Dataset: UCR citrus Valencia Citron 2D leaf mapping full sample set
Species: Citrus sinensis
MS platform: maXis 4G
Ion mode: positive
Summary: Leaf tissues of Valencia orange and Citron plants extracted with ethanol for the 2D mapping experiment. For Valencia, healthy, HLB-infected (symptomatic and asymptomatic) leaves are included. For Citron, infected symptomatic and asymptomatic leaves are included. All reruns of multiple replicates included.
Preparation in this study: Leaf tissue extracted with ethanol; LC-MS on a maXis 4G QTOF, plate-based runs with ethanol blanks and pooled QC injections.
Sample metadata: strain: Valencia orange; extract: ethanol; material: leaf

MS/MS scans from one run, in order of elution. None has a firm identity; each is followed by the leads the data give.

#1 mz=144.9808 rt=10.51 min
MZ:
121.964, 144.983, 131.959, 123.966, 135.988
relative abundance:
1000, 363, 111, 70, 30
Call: Likely inorganic or metal-containing ion.

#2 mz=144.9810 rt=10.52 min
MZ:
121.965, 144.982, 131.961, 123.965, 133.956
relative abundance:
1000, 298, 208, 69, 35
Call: Likely inorganic or metal-containing ion.

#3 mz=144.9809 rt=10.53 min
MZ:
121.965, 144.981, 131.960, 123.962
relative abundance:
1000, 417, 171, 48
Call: Likely inorganic or metal-containing ion.

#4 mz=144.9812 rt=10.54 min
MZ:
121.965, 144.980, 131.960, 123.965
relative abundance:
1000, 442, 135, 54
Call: Likely inorganic or metal-containing ion.

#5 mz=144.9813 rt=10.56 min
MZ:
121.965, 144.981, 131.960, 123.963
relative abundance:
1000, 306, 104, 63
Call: Likely inorganic or metal-containing ion.

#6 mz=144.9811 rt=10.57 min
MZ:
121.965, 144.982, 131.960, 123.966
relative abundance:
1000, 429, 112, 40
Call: Likely inorganic or metal-containing ion.

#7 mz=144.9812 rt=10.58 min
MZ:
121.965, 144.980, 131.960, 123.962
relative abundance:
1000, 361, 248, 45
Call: Likely inorganic or metal-containing ion.

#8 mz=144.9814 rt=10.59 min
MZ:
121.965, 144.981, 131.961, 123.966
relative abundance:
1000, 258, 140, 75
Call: Likely inorganic or metal-containing ion.

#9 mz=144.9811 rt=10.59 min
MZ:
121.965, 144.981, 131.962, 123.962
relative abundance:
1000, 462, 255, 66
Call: Likely inorganic or metal-containing ion.

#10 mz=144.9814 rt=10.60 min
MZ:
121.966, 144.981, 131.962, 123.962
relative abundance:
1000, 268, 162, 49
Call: Likely inorganic or metal-containing ion.

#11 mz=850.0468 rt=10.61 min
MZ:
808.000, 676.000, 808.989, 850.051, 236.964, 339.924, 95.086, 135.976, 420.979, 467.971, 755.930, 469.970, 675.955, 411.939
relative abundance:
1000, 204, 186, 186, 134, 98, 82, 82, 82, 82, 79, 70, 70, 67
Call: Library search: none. No confident formula. Neutral losses: C3H6 to 808.000.

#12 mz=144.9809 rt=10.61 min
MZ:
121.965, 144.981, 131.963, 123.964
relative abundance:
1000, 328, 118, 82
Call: Likely inorganic or metal-containing ion.

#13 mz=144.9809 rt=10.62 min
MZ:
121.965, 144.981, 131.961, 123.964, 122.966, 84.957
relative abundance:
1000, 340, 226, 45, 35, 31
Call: Likely inorganic or metal-containing ion.

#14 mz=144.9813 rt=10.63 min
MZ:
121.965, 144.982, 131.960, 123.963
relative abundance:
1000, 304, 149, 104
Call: Likely inorganic or metal-containing ion.

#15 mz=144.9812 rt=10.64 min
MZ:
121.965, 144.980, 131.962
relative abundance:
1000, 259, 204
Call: Likely inorganic or metal-containing ion.

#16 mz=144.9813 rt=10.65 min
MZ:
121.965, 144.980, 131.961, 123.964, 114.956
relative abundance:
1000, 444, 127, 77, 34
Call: Likely inorganic or metal-containing ion.

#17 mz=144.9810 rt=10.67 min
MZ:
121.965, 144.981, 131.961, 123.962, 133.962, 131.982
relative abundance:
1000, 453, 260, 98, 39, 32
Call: Likely inorganic or metal-containing ion.

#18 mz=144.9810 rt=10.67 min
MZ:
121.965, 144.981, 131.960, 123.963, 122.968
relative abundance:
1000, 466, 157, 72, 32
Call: Likely inorganic or metal-containing ion.

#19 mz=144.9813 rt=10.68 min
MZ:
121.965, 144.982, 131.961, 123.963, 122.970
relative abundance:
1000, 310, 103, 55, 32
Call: Likely inorganic or metal-containing ion.

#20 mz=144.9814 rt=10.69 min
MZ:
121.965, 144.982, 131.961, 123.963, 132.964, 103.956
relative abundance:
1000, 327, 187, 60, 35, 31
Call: Likely inorganic or metal-containing ion.

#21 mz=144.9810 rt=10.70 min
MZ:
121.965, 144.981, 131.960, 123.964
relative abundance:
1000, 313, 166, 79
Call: Likely inorganic or metal-containing ion.

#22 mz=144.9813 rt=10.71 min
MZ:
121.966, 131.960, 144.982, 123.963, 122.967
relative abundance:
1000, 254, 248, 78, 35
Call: Likely inorganic or metal-containing ion.

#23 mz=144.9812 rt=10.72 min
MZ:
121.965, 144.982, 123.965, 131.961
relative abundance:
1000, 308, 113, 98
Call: Likely inorganic or metal-containing ion.

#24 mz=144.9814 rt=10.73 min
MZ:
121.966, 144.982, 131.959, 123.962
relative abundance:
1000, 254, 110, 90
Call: Likely inorganic or metal-containing ion.

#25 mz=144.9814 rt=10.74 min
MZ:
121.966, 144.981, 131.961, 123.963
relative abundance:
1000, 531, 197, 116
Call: Likely inorganic or metal-containing ion.

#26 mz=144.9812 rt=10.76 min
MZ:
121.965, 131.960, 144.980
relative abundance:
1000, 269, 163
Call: Likely inorganic or metal-containing ion.

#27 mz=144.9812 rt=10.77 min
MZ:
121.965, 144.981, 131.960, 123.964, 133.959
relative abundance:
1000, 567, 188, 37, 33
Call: Likely inorganic or metal-containing ion.

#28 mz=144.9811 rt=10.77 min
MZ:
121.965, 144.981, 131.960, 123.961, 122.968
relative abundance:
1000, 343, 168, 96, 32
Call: Likely inorganic or metal-containing ion.

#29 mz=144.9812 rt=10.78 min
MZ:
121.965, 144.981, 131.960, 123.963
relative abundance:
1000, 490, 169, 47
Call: Likely inorganic or metal-containing ion.
